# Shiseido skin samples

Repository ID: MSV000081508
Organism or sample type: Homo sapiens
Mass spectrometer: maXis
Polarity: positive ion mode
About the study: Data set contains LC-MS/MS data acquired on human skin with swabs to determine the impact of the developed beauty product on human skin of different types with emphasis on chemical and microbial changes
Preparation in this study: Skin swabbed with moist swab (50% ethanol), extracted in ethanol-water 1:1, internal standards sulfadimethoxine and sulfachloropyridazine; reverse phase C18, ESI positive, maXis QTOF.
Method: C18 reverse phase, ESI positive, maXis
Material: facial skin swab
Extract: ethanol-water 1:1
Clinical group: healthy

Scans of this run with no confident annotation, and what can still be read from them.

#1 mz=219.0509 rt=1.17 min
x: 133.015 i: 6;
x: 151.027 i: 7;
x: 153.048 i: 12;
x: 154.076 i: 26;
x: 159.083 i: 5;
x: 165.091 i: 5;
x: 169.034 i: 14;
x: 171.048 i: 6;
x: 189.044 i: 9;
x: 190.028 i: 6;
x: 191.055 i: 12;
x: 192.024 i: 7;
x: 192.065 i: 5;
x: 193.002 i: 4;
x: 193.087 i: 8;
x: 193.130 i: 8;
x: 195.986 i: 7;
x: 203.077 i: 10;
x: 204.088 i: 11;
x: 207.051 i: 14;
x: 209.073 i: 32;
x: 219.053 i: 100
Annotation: Mass differences fit CO to 191.055, CH4S to 171.048. No confident formula. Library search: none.

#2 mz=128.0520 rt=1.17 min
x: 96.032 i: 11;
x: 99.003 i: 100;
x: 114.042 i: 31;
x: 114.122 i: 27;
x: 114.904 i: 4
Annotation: Best ion formula, uncertain: C6H10NS+. This scan alone may not settle the call. Much of the strong signal is not assigned to this ion.

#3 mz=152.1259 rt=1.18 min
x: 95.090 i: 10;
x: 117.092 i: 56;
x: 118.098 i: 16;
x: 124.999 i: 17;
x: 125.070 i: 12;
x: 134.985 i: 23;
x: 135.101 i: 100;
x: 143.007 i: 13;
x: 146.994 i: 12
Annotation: Mass differences fit NH3 to 135.101. Low-mass fragments fit 135.101 C6H15O3+. No confident formula. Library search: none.

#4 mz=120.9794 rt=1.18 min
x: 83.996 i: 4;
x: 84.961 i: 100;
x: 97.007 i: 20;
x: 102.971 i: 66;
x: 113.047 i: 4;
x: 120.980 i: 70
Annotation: Likely inorganic or metal-containing ion.

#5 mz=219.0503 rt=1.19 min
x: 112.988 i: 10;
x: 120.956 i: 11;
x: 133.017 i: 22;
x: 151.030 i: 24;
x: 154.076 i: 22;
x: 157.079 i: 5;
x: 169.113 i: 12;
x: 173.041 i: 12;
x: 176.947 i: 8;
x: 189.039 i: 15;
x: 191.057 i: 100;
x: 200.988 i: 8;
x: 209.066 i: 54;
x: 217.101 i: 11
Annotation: Mass differences fit CO to 191.057, CH2O to 189.039. No confident formula. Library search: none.

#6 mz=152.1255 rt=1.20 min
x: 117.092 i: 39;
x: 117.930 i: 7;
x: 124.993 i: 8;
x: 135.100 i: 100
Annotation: Mass differences fit NH3 to 135.100. Low-mass fragments fit 135.100 C6H15O3+. No confident formula. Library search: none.

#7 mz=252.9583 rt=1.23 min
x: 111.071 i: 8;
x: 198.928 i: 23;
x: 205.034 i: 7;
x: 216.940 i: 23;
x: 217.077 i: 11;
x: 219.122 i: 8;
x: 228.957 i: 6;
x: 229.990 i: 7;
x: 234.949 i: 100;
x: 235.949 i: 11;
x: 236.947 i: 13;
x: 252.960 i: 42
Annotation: Likely inorganic or metal-containing ion.

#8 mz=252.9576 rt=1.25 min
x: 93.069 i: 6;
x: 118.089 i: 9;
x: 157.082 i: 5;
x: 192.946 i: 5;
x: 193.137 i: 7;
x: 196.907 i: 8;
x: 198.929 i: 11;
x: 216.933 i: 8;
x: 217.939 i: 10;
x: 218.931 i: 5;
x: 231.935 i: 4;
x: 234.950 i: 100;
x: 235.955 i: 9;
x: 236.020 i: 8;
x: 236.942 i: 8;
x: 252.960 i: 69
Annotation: Likely inorganic or metal-containing ion.

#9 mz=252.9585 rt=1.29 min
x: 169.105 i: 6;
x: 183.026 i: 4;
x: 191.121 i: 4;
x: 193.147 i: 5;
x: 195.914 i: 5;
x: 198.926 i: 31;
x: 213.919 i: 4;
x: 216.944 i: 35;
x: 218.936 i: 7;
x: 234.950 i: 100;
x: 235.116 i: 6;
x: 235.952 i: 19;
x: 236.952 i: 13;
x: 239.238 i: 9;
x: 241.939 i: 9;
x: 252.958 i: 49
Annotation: Likely inorganic or metal-containing ion.

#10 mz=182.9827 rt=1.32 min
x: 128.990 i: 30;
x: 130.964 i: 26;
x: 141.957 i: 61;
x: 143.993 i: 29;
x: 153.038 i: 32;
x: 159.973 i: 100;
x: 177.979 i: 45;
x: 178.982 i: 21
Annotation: Likely inorganic or metal-containing ion. This scan alone may not settle the call.

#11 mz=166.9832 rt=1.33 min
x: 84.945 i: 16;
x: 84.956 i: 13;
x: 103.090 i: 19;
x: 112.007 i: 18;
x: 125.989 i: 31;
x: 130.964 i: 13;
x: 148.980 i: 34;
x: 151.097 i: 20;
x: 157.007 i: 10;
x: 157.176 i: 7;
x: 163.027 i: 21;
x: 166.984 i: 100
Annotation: Likely inorganic or metal-containing ion. This scan alone may not settle the call.

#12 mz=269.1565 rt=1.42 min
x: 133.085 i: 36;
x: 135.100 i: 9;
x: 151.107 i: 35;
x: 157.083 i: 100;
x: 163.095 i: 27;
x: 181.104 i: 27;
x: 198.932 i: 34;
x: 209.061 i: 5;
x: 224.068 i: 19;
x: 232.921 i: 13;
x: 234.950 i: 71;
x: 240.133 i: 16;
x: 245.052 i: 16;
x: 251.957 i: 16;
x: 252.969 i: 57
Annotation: Best ion formula, uncertain: C11H25O7+. This scan alone may not settle the call. Much of the strong signal is not assigned to this ion.

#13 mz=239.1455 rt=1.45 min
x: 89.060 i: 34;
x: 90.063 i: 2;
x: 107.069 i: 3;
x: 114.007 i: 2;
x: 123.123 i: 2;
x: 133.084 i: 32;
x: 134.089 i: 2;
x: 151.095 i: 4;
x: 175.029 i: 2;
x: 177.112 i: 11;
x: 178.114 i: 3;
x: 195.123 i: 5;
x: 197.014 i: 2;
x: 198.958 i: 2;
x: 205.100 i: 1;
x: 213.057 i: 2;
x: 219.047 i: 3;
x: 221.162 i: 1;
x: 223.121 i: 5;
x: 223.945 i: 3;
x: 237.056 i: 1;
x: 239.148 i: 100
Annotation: Low-mass fragments fit 107.069 C4H11O3+, 89.060 C4H9O2+. No confident formula. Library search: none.

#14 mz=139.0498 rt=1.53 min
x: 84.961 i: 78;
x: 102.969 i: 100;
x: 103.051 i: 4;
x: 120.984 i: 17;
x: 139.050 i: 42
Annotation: The ion is C6H7N2O2+. This scan alone may not settle the call. Much of the strong signal is not assigned to this ion.

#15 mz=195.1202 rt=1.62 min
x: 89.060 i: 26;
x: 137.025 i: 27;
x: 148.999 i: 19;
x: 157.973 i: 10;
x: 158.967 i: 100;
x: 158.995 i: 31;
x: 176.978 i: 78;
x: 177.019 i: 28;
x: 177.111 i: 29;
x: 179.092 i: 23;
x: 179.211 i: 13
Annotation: Mass differences fit H2O to 177.111. No confident formula. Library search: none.

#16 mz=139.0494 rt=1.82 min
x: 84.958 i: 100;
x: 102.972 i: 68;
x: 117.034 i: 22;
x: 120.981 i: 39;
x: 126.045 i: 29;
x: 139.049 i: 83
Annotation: Likely inorganic or metal-containing ion.

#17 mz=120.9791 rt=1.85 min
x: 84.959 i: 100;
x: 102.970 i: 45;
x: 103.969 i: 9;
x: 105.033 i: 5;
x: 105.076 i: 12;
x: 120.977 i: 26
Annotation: Likely inorganic or metal-containing ion. This scan alone may not settle the call.

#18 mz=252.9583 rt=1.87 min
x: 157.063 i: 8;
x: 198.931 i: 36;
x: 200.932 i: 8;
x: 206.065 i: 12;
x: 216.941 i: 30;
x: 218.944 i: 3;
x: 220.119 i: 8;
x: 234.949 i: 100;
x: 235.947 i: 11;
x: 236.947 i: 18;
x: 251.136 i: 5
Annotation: Likely inorganic or metal-containing ion.

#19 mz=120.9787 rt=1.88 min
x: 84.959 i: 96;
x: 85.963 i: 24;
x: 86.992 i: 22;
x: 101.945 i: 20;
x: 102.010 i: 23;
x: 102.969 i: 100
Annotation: Likely inorganic or metal-containing ion. This scan alone may not settle the call.

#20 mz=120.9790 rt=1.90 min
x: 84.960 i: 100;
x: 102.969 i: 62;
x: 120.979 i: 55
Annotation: Likely inorganic or metal-containing ion. This scan alone may not settle the call.

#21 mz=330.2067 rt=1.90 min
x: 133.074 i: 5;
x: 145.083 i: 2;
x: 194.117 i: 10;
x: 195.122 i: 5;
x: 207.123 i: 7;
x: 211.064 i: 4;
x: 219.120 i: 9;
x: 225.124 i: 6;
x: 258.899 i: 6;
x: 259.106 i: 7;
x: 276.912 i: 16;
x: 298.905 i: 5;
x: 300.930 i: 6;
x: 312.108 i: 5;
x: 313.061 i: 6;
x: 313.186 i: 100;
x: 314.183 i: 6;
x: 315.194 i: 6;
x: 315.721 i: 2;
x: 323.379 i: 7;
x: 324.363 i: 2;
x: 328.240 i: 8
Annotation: Best ion formula, uncertain: C20H28NO3+. This scan alone may not settle the call. Much of the strong signal is not assigned to this ion.

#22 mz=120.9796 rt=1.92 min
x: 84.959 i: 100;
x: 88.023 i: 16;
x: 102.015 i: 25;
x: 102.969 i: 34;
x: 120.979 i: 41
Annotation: Likely inorganic or metal-containing ion. This scan alone may not settle the call.
